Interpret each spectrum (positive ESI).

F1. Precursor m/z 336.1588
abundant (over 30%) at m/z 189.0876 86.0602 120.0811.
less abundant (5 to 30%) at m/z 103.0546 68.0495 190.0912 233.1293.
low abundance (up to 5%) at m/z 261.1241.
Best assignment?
Small ions: 120.0811 C8H10N+, 103.0546 C8H7+, 86.0602 C4H8NO+, 68.0495 C4H6N+. Ranked ion formulas (unconfirmed): C13H26N3O5S+ (score 0.15, explains 84%). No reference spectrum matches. Retention 6.0 min.

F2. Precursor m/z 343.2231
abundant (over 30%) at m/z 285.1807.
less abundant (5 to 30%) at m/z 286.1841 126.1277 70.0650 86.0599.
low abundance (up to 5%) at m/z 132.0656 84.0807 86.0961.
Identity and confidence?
Best ion formula, uncertain: C17H31N2O5+. Estimated probability 0.70. Retention 6.2 min.
Peak formulas, by exact mass: m/z 285.1807 C14H25N2O4+ (C3H6O lost); m/z 132.0656 C5H10NO3+; m/z 126.1277 C8H16N+; m/z 86.0599 C4H8NO+; m/z 84.0807 C5H10N+; m/z 70.0650 C4H8N+

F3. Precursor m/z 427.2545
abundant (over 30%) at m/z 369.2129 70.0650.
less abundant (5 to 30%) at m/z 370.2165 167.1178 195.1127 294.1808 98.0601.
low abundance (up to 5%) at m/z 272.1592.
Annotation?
Small ions: 70.0650 C4H8N+. Ranked ion formulas (unconfirmed): C20H35N4O6+ (score 0.18, explains 89%). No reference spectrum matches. Retention 6.6 min.

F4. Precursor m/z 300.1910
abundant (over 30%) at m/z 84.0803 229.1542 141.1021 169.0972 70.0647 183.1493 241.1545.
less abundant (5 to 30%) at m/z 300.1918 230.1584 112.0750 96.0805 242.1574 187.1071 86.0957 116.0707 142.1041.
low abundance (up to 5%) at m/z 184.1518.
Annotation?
C14H26N3O4+; most likely C14H25N3O4 as [M+H]+. No structure assigned. Estimated probability 0.89. Retention 6.6 min.
Peak formulas, by exact mass: m/z 300.1918 C14H26N3O4+ precursor; m/z 241.1545 C12H21N2O3+ (C2H5NO lost); m/z 229.1542 C11H21N2O3+ (C3H5NO lost); m/z 187.1071 C8H15N2O3+ (C6H11NO lost); m/z 183.1493 C10H19N2O+ (C4H7NO3 lost); m/z 169.0972 C8H13N2O2+ (C6H13NO2 lost); m/z 141.1021 C7H13N2O+ (C7H13NO3 lost); m/z 116.0707 C5H10NO2+ (C9H16N2O2 lost); m/z 112.0750 C6H10NO+ (C8H16N2O3 lost); m/z 96.0805 C6H10N+; m/z 86.0957 C5H12N+; m/z 84.0803 C5H10N+; m/z 70.0647 C4H8N+

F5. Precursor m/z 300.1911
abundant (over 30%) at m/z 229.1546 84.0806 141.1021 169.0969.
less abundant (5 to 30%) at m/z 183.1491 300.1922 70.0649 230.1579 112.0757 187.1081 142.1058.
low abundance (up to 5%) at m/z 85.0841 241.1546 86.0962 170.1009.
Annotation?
C14H26N3O4+; most likely C14H25N3O4 as [M+H]+. No structure assigned. Estimated probability 0.89. Retention 6.6 min.
Peak formulas, by exact mass: m/z 300.1922 C14H26N3O4+ precursor; m/z 241.1546 C12H21N2O3+ (C2H5NO lost); m/z 229.1546 C11H21N2O3+ (C3H5NO lost); m/z 187.1081 C8H15N2O3+ (C6H11NO lost); m/z 183.1491 C10H19N2O+ (C4H7NO3 lost); m/z 169.0969 C8H13N2O2+ (C6H13NO2 lost); m/z 141.1021 C7H13N2O+ (C7H13NO3 lost); m/z 112.0757 C6H10NO+ (C8H16N2O3 lost); m/z 86.0962 C5H12N+; m/z 84.0806 C5H10N+; m/z 70.0649 C4H8N+

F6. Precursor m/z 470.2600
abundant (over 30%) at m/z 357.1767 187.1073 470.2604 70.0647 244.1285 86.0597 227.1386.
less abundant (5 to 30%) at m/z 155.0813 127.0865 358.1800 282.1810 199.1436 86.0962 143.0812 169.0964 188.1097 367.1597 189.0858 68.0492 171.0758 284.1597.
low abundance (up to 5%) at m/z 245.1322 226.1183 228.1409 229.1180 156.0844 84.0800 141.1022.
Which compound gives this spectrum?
C21H36N5O7+; most likely C21H35N5O7 as [M+H]+. No structure assigned. Estimated probability 0.79. Retention 6.4 min.
Peak formulas, by exact mass: m/z 470.2604 C21H36N5O7+ precursor; m/z 367.1597 C16H23N4O6+ (C5H13NO lost); m/z 357.1767 C15H25N4O6+ (C6H11NO lost); m/z 284.1597 C13H22N3O4+ (C8H14N2O3 lost); m/z 282.1810 C14H24N3O3+ (C7H12N2O4 lost); m/z 244.1285 C10H18N3O4+; m/z 227.1386 C11H19N2O3+; m/z 226.1183 C10H16N3O3+; m/z 199.1436 C10H19N2O2+; m/z 187.1073 C8H15N2O3+; m/z 171.0758 C7H11N2O3+; m/z 169.0964 C8H13N2O2+; m/z 155.0813 C7H11N2O2+; m/z 143.0812 C6H11N2O2+; m/z 127.0865 C6H11N2O+; m/z 86.0962 C5H12N+; m/z 86.0597 C4H8NO+; m/z 70.0647 C4H8N+; m/z 68.0492 C4H6N+

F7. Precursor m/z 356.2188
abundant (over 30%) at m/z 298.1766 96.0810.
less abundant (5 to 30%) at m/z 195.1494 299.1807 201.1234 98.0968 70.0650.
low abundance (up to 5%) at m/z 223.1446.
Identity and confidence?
Small ions: 98.0968 C6H12N+, 96.0810 C6H10N+, 70.0650 C4H8N+. Ranked ion formulas (unconfirmed): C17H30N3O5+ (score 0.43, explains 86%). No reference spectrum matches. Retention 6.1 min.

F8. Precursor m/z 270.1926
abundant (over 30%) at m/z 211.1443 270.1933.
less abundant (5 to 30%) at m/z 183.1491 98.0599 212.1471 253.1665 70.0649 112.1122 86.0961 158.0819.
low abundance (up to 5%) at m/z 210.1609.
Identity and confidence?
[M+H]+ of C12H23N5O2; a weak lead is cyclo(L-Leu-Arg), CC(C)CC1NC(=O)C(CCCNC(=N)N)NC1=O or something close to it. Likely class: Carboxylic acids and derivatives. Estimated probability 0.51. Retention 6.1 min.
Peak formulas, by exact mass: m/z 270.1933 C12H24N5O2+ precursor; m/z 253.1665 C12H21N4O2+ (NH3 lost); m/z 211.1443 C11H19N2O2+ (CH5N3 lost); m/z 210.1609 C11H20N3O+ (CH4N2O lost); m/z 183.1491 C10H19N2O+ (C2H5N3O lost); m/z 112.1122 C7H14N+ (C5H10N4O2 lost); m/z 98.0599 C5H8NO+ (C7H16N4O lost); m/z 86.0961 C5H12N+ (C7H12N4O2 lost); m/z 70.0649 C4H8N+
Chance of each structure for C12H23N5O2 [M+H]+: cyclo(L-Leu-Arg), CC(C)CC1NC(=O)C(CCCNC(=N)N)NC1=O (0.36); CCC(C)C1NC(=O)C(CCCNC(=N)N)NC1=O (in silico) (0.08); something else (0.56)

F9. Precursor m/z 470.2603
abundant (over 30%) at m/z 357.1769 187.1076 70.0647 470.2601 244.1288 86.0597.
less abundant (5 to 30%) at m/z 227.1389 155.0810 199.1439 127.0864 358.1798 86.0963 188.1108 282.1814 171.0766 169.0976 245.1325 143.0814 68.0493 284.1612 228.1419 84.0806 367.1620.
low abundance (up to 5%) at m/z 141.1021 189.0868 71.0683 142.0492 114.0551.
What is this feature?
C21H36N5O7+; most likely C21H35N5O7 as [M+H]+. No structure assigned. Estimated probability 0.79. Retention 6.5 min.
Peak formulas, by exact mass: m/z 470.2601 C21H36N5O7+ precursor; m/z 367.1620 C16H23N4O6+ (C5H13NO lost); m/z 357.1769 C15H25N4O6+ (C6H11NO lost); m/z 284.1612 C13H22N3O4+ (C8H14N2O3 lost); m/z 282.1814 C14H24N3O3+ (C7H12N2O4 lost); m/z 244.1288 C10H18N3O4+; m/z 227.1389 C11H19N2O3+; m/z 199.1439 C10H19N2O2+; m/z 189.0868 C7H13N2O4+; m/z 187.1076 C8H15N2O3+; m/z 171.0766 C7H11N2O3+; m/z 169.0976 C8H13N2O2+; m/z 155.0810 C7H11N2O2+; m/z 143.0814 C6H11N2O2+; m/z 141.1021 C7H13N2O+; m/z 127.0864 C6H11N2O+; m/z 86.0963 C5H12N+; m/z 86.0597 C4H8NO+; m/z 84.0806 C5H10N+; m/z 70.0647 C4H8N+; m/z 68.0493 C4H6N+

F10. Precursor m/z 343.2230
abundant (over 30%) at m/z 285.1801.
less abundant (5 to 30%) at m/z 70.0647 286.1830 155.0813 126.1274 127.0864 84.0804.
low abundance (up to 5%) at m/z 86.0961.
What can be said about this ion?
Best ion formula, uncertain: C17H31N2O5+. Estimated probability 0.70. Retention 6.3 min.
Peak formulas, by exact mass: m/z 285.1801 C14H25N2O4+ (C3H6O lost); m/z 155.0813 C7H11N2O2+ (C10H20O3 lost); m/z 127.0864 C6H11N2O+; m/z 126.1274 C8H16N+; m/z 84.0804 C5H10N+; m/z 70.0647 C4H8N+

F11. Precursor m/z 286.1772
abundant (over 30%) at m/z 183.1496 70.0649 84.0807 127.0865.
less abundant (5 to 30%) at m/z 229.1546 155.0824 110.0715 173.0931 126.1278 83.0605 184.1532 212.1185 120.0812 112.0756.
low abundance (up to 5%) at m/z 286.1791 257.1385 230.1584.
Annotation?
Small ions: 126.1278 C8H16N+, 120.0812 C8H10N+, 84.0807 C5H10N+, 83.0605 C4H7N2+, 70.0649 C4H8N+. Ranked ion formulas (unconfirmed): C13H24N3O4+ (score 0.13, explains 84%). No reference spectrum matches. Retention 6.1 min.

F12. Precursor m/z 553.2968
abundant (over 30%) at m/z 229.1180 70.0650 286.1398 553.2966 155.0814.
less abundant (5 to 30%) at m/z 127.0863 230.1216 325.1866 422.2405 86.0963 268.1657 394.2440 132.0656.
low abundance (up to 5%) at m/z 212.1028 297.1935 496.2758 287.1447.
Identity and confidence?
C25H41N6O8+; most likely C25H40N6O8 as [M+H]+. No structure assigned. Likely class: Polypeptides. Estimated probability 0.88. Retention 6.9 min.
Peak formulas, by exact mass: m/z 553.2966 C25H41N6O8+ precursor; m/z 422.2405 C20H32N5O5+ (C5H9NO3 lost); m/z 286.1398 C12H20N3O5+; m/z 268.1657 C13H22N3O3+; m/z 229.1180 C10H17N2O4+; m/z 212.1028 C9H14N3O3+; m/z 155.0814 C7H11N2O2+; m/z 132.0656 C5H10NO3+; m/z 127.0863 C6H11N2O+; m/z 86.0963 C5H12N+; m/z 70.0650 C4H8N+

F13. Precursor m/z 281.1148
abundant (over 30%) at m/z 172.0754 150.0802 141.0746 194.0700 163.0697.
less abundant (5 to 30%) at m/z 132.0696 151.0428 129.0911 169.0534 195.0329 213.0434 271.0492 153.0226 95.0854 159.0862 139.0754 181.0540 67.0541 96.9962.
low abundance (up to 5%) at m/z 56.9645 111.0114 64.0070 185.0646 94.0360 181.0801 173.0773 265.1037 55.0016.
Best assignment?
Small ions: 129.0911 C7H13O2+, 95.0854 C7H11+, 67.0541 C5H7+. Formula: undetermined. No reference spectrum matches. Retention 6.7 min.

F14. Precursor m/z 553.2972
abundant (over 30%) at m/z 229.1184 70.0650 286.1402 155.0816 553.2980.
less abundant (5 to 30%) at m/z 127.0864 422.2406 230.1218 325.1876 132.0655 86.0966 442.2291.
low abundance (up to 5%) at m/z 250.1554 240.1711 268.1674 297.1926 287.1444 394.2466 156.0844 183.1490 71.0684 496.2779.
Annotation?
C25H41N6O8+; most likely C25H40N6O8 as [M+H]+. No structure assigned. Likely class: Polypeptides. Estimated probability 0.89. Retention 6.9 min.
Peak formulas, by exact mass: m/z 553.2980 C25H41N6O8+ precursor; m/z 442.2291 C19H32N5O7+ (C6H9NO lost); m/z 422.2406 C20H32N5O5+ (C5H9NO3 lost); m/z 297.1926 C14H25N4O3+; m/z 286.1402 C12H20N3O5+; m/z 250.1554 C13H20N3O2+; m/z 240.1711 C12H22N3O2+; m/z 155.0816 C7H11N2O2+; m/z 132.0655 C5H10NO3+; m/z 127.0864 C6H11N2O+; m/z 86.0966 C5H12N+; m/z 70.0650 C4H8N+

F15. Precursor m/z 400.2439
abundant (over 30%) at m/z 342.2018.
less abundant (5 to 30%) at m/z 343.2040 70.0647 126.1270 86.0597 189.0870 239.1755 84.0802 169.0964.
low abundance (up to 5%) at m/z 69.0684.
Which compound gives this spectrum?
Ranked ion formulas (unconfirmed): C19H34N3O6+ (score 0.59, explains 83%). If right, neutral C19H33N3O6, [M+H]+. If C19H34N3O6+: fragments: 342.2018 C16H28N3O5+, 239.1755 C13H23N2O2+, 189.0870 C7H13N2O4+, 169.0964 C8H13N2O2+, 126.1270 C8H16N+, 86.0597 C4H8NO+, 84.0802 C5H10N+, 70.0647 C4H8N+. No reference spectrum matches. Retention 6.3 min.

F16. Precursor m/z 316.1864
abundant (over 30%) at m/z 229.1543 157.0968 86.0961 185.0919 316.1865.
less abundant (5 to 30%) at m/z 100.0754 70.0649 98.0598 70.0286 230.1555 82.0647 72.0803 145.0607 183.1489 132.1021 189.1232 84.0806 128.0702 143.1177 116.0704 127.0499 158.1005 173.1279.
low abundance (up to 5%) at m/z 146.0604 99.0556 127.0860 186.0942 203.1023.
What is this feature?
C14H26N3O5+; most likely C14H25N3O5 as [M+H]+. No structure assigned. Estimated probability 0.97. Retention 6.7 min.
Peak formulas, by exact mass: m/z 316.1865 C14H26N3O5+ precursor; m/z 229.1543 C11H21N2O3+ (C3H5NO2 lost); m/z 203.1023 C8H15N2O4+ (C6H11NO lost); m/z 189.1232 C8H17N2O3+ (C6H9NO2 lost); m/z 185.0919 C8H13N2O3+ (C6H13NO2 lost); m/z 183.1489 C10H19N2O+ (C4H7NO4 lost); m/z 173.1279 C8H17N2O2+ (C6H9NO3 lost); m/z 157.0968 C7H13N2O2+ (C7H13NO3 lost); m/z 146.0604 C9H8NO+ (C5H18N2O4 lost); m/z 145.0607 C5H9N2O3+ (C9H17NO2 lost); m/z 143.1177 C7H15N2O+ (C7H11NO4 lost); m/z 132.1021 C6H14NO2+ (C8H12N2O3 lost); m/z 128.0702 C6H10NO2+ (C8H16N2O3 lost); m/z 127.0860 C6H11N2O+ (C8H15NO4 lost); m/z 127.0499 C5H7N2O2+ (C9H19NO3 lost); m/z 116.0704 C5H10NO2+; m/z 100.0754 C5H10NO+; m/z 99.0556 C4H7N2O+; m/z 98.0598 C5H8NO+; m/z 86.0961 C5H12N+; m/z 84.0806 C5H10N+; m/z 82.0647 C5H8N+; m/z 72.0803 C4H10N+; m/z 70.0649 C4H8N+; m/z 70.0286 C3H4NO+
Chance of each structure for C14H25N3O5 [M+H]+: Ser-Pro-Ile, CCC(C)C(NC(=O)C1CCCN1C(=O)C(N)CO)C(=O)O (0.30); Ser-Pro-Leu, CC(C)CC(NC(=O)C1CCCN1C(=O)C(N)CO)C(=O)O (0.09); something else (0.61)

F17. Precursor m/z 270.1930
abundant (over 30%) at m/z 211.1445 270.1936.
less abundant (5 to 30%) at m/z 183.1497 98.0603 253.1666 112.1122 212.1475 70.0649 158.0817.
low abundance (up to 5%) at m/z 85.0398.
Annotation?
[M+H]+ of C12H23N5O2; a weak lead is cyclo(L-Leu-Arg), CC(C)CC1NC(=O)C(CCCNC(=N)N)NC1=O or something close to it. Likely class: Carboxylic acids and derivatives. Estimated probability 0.51. Retention 6.0 min.
Peak formulas, by exact mass: m/z 270.1936 C12H24N5O2+ precursor; m/z 253.1666 C12H21N4O2+ (NH3 lost); m/z 211.1445 C11H19N2O2+ (CH5N3 lost); m/z 183.1497 C10H19N2O+ (C2H5N3O lost); m/z 112.1122 C7H14N+ (C5H10N4O2 lost); m/z 98.0603 C5H8NO+ (C7H16N4O lost); m/z 70.0649 C4H8N+
Chance of each structure for C12H23N5O2 [M+H]+: cyclo(L-Leu-Arg), CC(C)CC1NC(=O)C(CCCNC(=N)N)NC1=O (0.36); CCC(C)C1NC(=O)C(CCCNC(=N)N)NC1=O (in silico) (0.08); something else (0.56)

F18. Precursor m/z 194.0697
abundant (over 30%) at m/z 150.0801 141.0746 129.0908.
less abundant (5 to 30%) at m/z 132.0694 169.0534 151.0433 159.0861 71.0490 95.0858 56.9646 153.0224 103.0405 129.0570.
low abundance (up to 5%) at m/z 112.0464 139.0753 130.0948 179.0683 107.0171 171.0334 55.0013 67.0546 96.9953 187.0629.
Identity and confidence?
Losses from the precursor: CO2 to 150.0801. Formula: undetermined. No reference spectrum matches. Retention 6.6 min.

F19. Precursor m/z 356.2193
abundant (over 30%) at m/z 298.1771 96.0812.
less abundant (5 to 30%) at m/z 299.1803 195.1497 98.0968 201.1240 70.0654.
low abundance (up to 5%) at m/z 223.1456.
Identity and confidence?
Small ions: 98.0968 C6H12N+, 96.0812 C6H10N+, 70.0654 C4H8N+. Ranked ion formulas (unconfirmed): C15H35NO6P+ (score 0.16, explains 72%). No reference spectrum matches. Retention 6.1 min.

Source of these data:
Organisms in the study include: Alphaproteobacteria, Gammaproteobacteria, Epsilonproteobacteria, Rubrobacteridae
Mass spectrometer: maXis
Study design: Sixty difficult-to-grow marine and terrestrial bacterial strains from four phyla were cultivated and their intracellular metabolomes profiled by LC-MS/MS. The aim was to compare metabolic potential across strains and phyla and pre-select promising producers of novel natural products. The design has one extract per strain and no treatment groups.
Method: C18 reversed phase, positive ESI, maXis QToF
Extract: acetone extract of biomass
Material: bacterial cells
Dataset: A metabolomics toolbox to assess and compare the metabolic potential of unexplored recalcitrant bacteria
Tags: recalcitrant bacteria, marine bacteria, soil bacteria, novel bacteria species
Repository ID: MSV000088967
